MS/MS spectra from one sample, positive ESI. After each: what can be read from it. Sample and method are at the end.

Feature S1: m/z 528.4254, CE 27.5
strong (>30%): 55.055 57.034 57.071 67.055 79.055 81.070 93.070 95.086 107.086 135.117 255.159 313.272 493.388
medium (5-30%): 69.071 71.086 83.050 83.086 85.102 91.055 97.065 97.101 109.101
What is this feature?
Ion formula probably C30H58NO6+.
Peaks:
493.388 C30H53O5+ loss of H2O + NH3
255.159 C14H23O4+
135.117 C10H15+
109.101 C8H13+
107.086 C8H11+
97.101 C7H13+
97.065 C6H9O+
95.086 C7H11+
93.070 C7H9+
91.055 C7H7+
85.102 C6H13+
83.086 C6H11+
83.050 C5H7O+
81.070 C6H9+
79.055 C6H7+
71.086 C5H11+
69.071 C5H9+
67.055 C5H7+
57.071 C4H9+
57.034 C3H5O+
55.055 C4H7+

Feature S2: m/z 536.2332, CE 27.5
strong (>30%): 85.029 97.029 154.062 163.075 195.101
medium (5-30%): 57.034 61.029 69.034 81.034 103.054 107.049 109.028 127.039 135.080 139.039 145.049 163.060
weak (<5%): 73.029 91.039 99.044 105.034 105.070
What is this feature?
Tentatively C=CCc1cc(OC)c(OC2OC(COC3OC(CO)C(O)C(O)C3O)C(O)C(O)C2O)c(OC)c1 or a related isomer (C23H34O13, [M+NH4]+).
Peaks:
195.101 C11H15O3+
163.075 C10H11O2+
163.060 C6H11O5+
154.062 C8H10O3+•
145.049 C6H9O4+
139.039 C7H7O3+
135.080 C9H11O+
127.039 C6H7O3+
109.028 C6H5O2+
107.049 C7H7O+
105.070 C8H9+
105.034 C7H5O+
103.054 C8H7+
99.044 C5H7O2+
97.029 C5H5O2+
91.039 C3H7O3+
85.029 C4H5O2+
81.034 C5H5O+
73.029 C3H5O2+
69.034 C4H5O+
61.029 C2H5O2+
57.034 C3H5O+
Chance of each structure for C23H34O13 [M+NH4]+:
0.23 C=CCc1cc(OC)c(OC2OC(COC3OC(CO)C(O)C(O)C3O)C(O)C(O)C2O)c(OC)c1
0.77 something else

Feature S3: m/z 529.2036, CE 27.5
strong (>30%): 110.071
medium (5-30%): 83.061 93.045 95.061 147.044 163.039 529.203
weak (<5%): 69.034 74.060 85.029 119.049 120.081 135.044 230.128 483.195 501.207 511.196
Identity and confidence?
Ion formula probably C24H29N6O8+.
Peaks:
529.203 C24H29N6O8+ precursor
163.039 C9H7O3+
147.044 C9H7O2+
120.081 C8H10N+
110.071 C5H8N3+
95.061 C5H7N2+
93.045 C5H5N2+
83.061 C4H7N2+

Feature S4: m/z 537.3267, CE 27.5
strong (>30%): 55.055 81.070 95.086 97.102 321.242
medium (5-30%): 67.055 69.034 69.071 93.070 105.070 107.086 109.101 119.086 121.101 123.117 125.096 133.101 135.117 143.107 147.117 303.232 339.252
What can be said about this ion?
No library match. No formula scored well. Small ions: 147.117 C11H15+, 143.107 C8H15O2+, 135.117 C10H15+, 133.101 C10H13+, 125.096 C8H13O+, 123.117 C9H15+, 121.101 C9H13+, 119.086 C9H11+, 109.101 C8H13+, 107.086 C8H11+, 105.070 C8H9+, 97.102 C7H13+, 95.086 C7H11+, 93.070 C7H9+, 81.070 C6H9+, 69.071 C5H9+, 69.034 C4H5O+, 67.055 C5H7+.

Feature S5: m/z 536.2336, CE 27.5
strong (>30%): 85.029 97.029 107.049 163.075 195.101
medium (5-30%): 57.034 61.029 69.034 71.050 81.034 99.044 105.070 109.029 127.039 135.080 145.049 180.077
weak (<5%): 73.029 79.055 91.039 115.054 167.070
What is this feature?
Tentatively C=CCc1cc(OC)c(OC2OC(COC3OC(CO)C(O)C(O)C3O)C(O)C(O)C2O)c(OC)c1 or a related isomer (C23H34O13, [M+NH4]+).
Peaks:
195.101 C11H15O3+
167.070 C9H11O3+
163.075 C10H11O2+
145.049 C6H9O4+
135.080 C9H11O+
127.039 C6H7O3+
115.054 C9H7+
109.029 C6H5O2+
107.049 C7H7O+
105.070 C8H9+
99.044 C5H7O2+
97.029 C5H5O2+
91.039 C3H7O3+
85.029 C4H5O2+
81.034 C5H5O+
79.055 C6H7+
71.050 C4H7O+
69.034 C4H5O+
61.029 C2H5O2+
57.034 C3H5O+
Chance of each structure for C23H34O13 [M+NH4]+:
0.22 C=CCc1cc(OC)c(OC2OC(COC3OC(CO)C(O)C(O)C3O)C(O)C(O)C2O)c(OC)c1
0.78 something else

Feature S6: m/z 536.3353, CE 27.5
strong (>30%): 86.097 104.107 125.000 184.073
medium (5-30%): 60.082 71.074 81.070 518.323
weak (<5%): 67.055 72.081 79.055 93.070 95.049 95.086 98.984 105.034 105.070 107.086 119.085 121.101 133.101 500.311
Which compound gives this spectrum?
A weak lead: LPC 18:2;O, C26H50NO8P, [M+H]+.
Peaks:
518.323 C26H49NO7P+ loss of H2O
184.073 C5H15NO4P+
125.000 C2H6O4P+
104.107 C5H14NO+
98.984 H4O4P+
95.086 C7H11+
93.070 C7H9+
86.097 C5H12N+
81.070 C6H9+
60.082 C3H10N+

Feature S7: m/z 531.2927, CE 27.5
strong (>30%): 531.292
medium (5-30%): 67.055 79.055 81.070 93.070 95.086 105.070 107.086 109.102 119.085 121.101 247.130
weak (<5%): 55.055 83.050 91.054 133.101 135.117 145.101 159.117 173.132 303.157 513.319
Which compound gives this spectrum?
Ion formula probably C28H44NaO8+.
Peaks:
531.292 C28H44NaO8+ precursor
303.157 C16H24NaO4+
247.130 C13H20NaO3+
173.132 C13H17+
159.117 C12H15+
145.101 C11H13+
135.117 C10H15+
133.101 C10H13+
121.101 C9H13+
119.085 C9H11+
109.102 C8H13+
107.086 C8H11+
105.070 C8H9+
95.086 C7H11+
93.070 C7H9+
91.054 C7H7+
83.050 C5H7O+
81.070 C6H9+
79.055 C6H7+
67.055 C5H7+
55.055 C4H7+

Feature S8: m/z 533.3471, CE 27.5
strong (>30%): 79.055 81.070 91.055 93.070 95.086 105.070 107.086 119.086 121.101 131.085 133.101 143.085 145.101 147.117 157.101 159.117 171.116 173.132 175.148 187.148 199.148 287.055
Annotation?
Likely formula C31H48O7 ([M+H]+, ion C31H49O7+).
Peaks:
199.148 C15H19+
187.148 C14H19+
175.148 C13H19+
173.132 C13H17+
171.116 C13H15+
159.117 C12H15+
157.101 C12H13+
147.117 C11H15+
145.101 C11H13+
143.085 C11H11+
133.101 C10H13+
131.085 C10H11+
121.101 C9H13+
119.086 C9H11+
107.086 C8H11+
105.070 C8H9+
95.086 C7H11+
93.070 C7H9+
91.055 C7H7+
81.070 C6H9+
79.055 C6H7+

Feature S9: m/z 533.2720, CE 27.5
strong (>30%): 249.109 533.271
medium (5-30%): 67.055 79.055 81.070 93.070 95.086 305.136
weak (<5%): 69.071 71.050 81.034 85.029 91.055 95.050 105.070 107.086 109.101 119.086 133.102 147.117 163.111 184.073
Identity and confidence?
Likely formula C27H42O9 ([M+Na]+, ion C27H42NaO9+).
Peaks:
533.271 C27H42NaO9+ precursor
305.136 C15H22NaO5+
249.109 C12H18NaO4+
184.073 C9H12O4+•
163.111 C11H15O+
147.117 C11H15+
133.102 C10H13+
119.086 C9H11+
109.101 C8H13+
107.086 C8H11+
105.070 C8H9+
95.086 C7H11+
95.050 C6H7O+
93.070 C7H9+
91.055 C7H7+
85.029 C4H5O2+
81.070 C6H9+
81.034 C5H5O+
79.055 C6H7+
71.050 C4H7O+
69.071 C5H9+
67.055 C5H7+

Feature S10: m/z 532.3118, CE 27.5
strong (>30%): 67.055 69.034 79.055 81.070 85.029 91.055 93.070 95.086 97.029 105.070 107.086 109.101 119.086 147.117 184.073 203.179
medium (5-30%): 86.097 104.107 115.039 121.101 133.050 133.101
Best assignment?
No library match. Ranked ion formulas (unconfirmed): C26H46NO10+ 0.82; C27H50NO5S2+ 0.11. If C26H46NO10+: peaks explained: 203.179 C15H23+, 147.117 C11H15+, 133.101 C10H13+, 133.050 C5H9O4+, 121.101 C9H13+, 119.086 C9H11+, 115.039 C5H7O3+, 109.101 C8H13+, 107.086 C8H11+, 105.070 C8H9+, 97.029 C5H5O2+, 95.086 C7H11+, 93.070 C7H9+, 91.055 C7H7+, 85.029 C4H5O2+, 81.070 C6H9+, 79.055 C6H7+, 69.034 C4H5O+, 67.055 C5H7+.

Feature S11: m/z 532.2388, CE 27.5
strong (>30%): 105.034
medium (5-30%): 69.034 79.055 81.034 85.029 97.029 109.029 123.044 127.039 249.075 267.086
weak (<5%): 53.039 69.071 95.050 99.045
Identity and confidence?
Likely formula C24H34O12 ([M+NH4]+, ion C24H38NO12+).
Peaks:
267.086 C13H15O6+
249.075 C13H13O5+
127.039 C6H7O3+
123.044 C7H7O2+
109.029 C6H5O2+
105.034 C7H5O+
97.029 C5H5O2+
95.050 C6H7O+
85.029 C4H5O2+
81.034 C5H5O+
79.055 C6H7+
69.034 C4H5O+

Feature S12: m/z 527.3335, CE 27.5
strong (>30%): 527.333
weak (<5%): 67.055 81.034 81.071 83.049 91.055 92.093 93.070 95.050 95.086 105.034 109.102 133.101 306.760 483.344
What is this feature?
Tentatively 1,2,3,19-Tetrahydroxyurs-12-en-28-oic acid, CC1CCC2(C(=O)O)CCC3(C)C(=CCC4C5(C)C(O)C(O)C(O)C(C)(C)C5CCC43C)C2C1(C)O or a related isomer (C30H48O6, [M+Na]+).
Peaks:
527.333 C30H48NaO6+ precursor
483.344 C29H48NaO4+ loss of CO2
133.101 C10H13+
109.102 C8H13+
105.034 C7H5O+
95.086 C7H11+
95.050 C6H7O+
93.070 C7H9+
91.055 C7H7+
83.049 C5H7O+
81.071 C6H9+
81.034 C5H5O+
67.055 C5H7+
Chance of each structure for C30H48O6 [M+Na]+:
0.26 1,2,3,19-Tetrahydroxyurs-12-en-28-oic acid, CC1CCC2(C(=O)O)CCC3(C)C(=CCC4C5(C)C(O)C(O)C(O)C(C)(C)C5CCC43C)C2C1(C)O
0.14 Myrianthic acid, CC1CCC2(C(=O)O)CCC3(C)C(=CCC4C5(C)CC(O)C(O)C(C)(CO)C5CCC43C)C2C1(C)O
0.10 Arjungenin, CC1(C)CCC2(C(=O)O)CCC3(C)C(=CCC4C5(C)CC(O)C(O)C(C)(CO)C5CCC43C)C2C1O
0.08 Terminolic acid, CC1(C)CCC2(C(=O)O)CCC3(C)C(=CCC4C5(C)CC(O)C(O)C(C)(CO)C5C(O)CC43C)C2C1
0.07 CC1CCC2(C(=O)O)CCC3(C)C(=CCC4C5(C)CCC(O)C(C)(CO)C5C(O)CC43C)C2C1(C)O
0.35 something else

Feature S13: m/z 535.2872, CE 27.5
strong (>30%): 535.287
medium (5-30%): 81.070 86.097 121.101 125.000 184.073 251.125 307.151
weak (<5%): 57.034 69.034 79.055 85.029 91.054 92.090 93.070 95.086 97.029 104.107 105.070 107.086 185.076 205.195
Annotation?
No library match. No formula scored well. Small ions: 121.101 C9H13+, 107.086 C8H11+, 105.070 C8H9+, 104.107 C5H14NO+, 97.029 C5H5O2+, 95.086 C7H11+, 93.070 C7H9+, 91.054 C7H7+, 86.097 C5H12N+, 85.029 C4H5O2+, 81.070 C6H9+, 79.055 C6H7+, 69.034 C4H5O+.

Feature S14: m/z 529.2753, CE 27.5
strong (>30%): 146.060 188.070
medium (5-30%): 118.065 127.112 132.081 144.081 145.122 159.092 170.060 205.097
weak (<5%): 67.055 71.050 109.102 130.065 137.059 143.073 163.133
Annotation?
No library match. Ranked ion formulas (unconfirmed): C25H41N2O10+ 0.55. If C25H41N2O10+: assigned ions: 205.097 C11H13N2O2+, 188.070 C11H10NO2+, 170.060 C11H8NO+, 163.133 C8H19O3+, 159.092 C10H11N2+, 146.060 C9H8NO+, 145.122 C8H17O2+, 144.081 C10H10N+, 132.081 C9H10N+, 127.112 C8H15O+, 118.065 C8H8N+, 71.050 C4H7O+.

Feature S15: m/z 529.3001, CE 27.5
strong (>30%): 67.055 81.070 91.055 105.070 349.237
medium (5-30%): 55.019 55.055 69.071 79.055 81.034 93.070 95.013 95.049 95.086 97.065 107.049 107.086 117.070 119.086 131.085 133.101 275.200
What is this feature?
Likely formula C27H44O10 ([M+H]+, ion C27H45O10+).
Peaks:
349.237 C21H33O4+ loss of C6H12O6
275.200 C18H27O2+
133.101 C10H13+
131.085 C10H11+
119.086 C9H11+
117.070 C9H9+
107.086 C8H11+
107.049 C7H7O+
105.070 C8H9+
97.065 C6H9O+
95.086 C7H11+
95.049 C6H7O+
95.013 C5H3O2+
93.070 C7H9+
91.055 C7H7+
81.070 C6H9+
81.034 C5H5O+
79.055 C6H7+
69.071 C5H9+
67.055 C5H7+
55.055 C4H7+
55.019 C3H3O+

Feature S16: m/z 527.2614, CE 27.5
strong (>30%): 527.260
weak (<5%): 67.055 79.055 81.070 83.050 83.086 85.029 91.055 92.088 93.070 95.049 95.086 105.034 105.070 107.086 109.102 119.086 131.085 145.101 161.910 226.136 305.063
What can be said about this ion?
Ion formula probably C28H40NaO8+.
Peaks:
527.260 C28H40NaO8+ precursor
305.063 C13H14NaO7+
226.136 C16H18O+•
145.101 C11H13+
131.085 C10H11+
119.086 C9H11+
109.102 C8H13+
107.086 C8H11+
105.070 C8H9+
105.034 C7H5O+
95.086 C7H11+
95.049 C6H7O+
93.070 C7H9+
91.055 C7H7+
85.029 C4H5O2+
83.086 C6H11+
83.050 C5H7O+
81.070 C6H9+
79.055 C6H7+
67.055 C5H7+

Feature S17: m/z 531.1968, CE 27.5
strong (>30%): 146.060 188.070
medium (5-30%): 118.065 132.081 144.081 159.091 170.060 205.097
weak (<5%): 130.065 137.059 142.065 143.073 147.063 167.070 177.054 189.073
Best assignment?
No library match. Ranked ion formulas (unconfirmed): C26H31N2O10+ 0.46. Small ions: 159.091 C10H11N2+, 144.081 C10H10N+, 132.081 C9H10N+, 118.065 C8H8N+.

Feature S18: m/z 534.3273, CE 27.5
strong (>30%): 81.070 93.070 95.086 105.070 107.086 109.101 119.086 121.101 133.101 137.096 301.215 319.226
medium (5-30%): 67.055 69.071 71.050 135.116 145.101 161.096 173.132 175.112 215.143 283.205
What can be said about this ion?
Likely formula C26H44O10 ([M+NH4]+, ion C26H48NO10+).
Peaks:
283.205 C20H27O+
215.143 C15H19O+
175.112 C12H15O+
173.132 C13H17+
161.096 C11H13O+
145.101 C11H13+
137.096 C9H13O+
135.116 C10H15+
133.101 C10H13+
121.101 C9H13+
119.086 C9H11+
109.101 C8H13+
107.086 C8H11+
105.070 C8H9+
95.086 C7H11+
93.070 C7H9+
81.070 C6H9+
71.050 C4H7O+
69.071 C5H9+
67.055 C5H7+

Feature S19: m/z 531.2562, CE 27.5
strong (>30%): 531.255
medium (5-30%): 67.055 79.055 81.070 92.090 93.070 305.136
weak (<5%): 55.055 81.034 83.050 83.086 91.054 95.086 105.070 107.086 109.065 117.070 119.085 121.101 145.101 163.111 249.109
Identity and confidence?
Likely formula C27H40O9 ([M+Na]+, ion C27H40NaO9+).
Peaks:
531.255 C27H40NaO9+ precursor
305.136 C15H22NaO5+
249.109 C12H18NaO4+
163.111 C11H15O+
145.101 C11H13+
121.101 C9H13+
119.085 C9H11+
117.070 C9H9+
109.065 C7H9O+
107.086 C8H11+
105.070 C8H9+
95.086 C7H11+
93.070 C7H9+
91.054 C7H7+
83.086 C6H11+
83.050 C5H7O+
81.070 C6H9+
81.034 C5H5O+
79.055 C6H7+
67.055 C5H7+
55.055 C4H7+

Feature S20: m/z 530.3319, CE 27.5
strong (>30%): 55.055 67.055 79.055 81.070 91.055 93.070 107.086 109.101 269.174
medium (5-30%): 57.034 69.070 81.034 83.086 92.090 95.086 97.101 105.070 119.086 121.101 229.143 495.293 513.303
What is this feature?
Likely formula C27H44O9 ([M+NH4]+, ion C27H48NO9+).
Peaks:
269.174 C15H25O4+
229.143 C12H21O4+
121.101 C9H13+
119.086 C9H11+
109.101 C8H13+
107.086 C8H11+
105.070 C8H9+
97.101 C7H13+
95.086 C7H11+
93.070 C7H9+
91.055 C7H7+
83.086 C6H11+
81.070 C6H9+
81.034 C5H5O+
79.055 C6H7+
69.070 C5H9+
67.055 C5H7+
57.034 C3H5O+
55.055 C4H7+

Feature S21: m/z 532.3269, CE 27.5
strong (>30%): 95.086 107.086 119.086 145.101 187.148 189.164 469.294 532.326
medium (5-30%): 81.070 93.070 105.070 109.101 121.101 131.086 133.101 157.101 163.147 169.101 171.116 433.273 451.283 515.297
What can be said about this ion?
Ion formula probably C30H46NO7+.
Peaks:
532.326 C30H46NO7+ precursor
469.294 C29H41O5+ loss of CH5NO2
451.283 C29H39O4+ loss of CH7NO3
189.164 C14H21+
187.148 C14H19+
171.116 C13H15+
169.101 C13H13+
163.147 C12H19+
157.101 C12H13+
145.101 C11H13+
133.101 C10H13+
131.086 C10H11+
121.101 C9H13+
119.086 C9H11+
109.101 C8H13+
107.086 C8H11+
105.070 C8H9+
95.086 C7H11+
93.070 C7H9+
81.070 C6H9+

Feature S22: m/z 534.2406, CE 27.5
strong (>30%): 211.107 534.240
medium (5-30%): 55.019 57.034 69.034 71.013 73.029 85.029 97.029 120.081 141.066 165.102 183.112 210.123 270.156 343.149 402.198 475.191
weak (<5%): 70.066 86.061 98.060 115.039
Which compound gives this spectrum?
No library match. No formula scored well. Small ions: 141.066 C6H9N2O2+, 120.081 C8H10N+, 97.029 C5H5O2+, 85.029 C4H5O2+, 73.029 C3H5O2+, 71.013 C3H3O2+, 69.034 C4H5O+.

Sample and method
Organism listed for the study: Prunus persica
Acquired on: Q Exactive
Dataset: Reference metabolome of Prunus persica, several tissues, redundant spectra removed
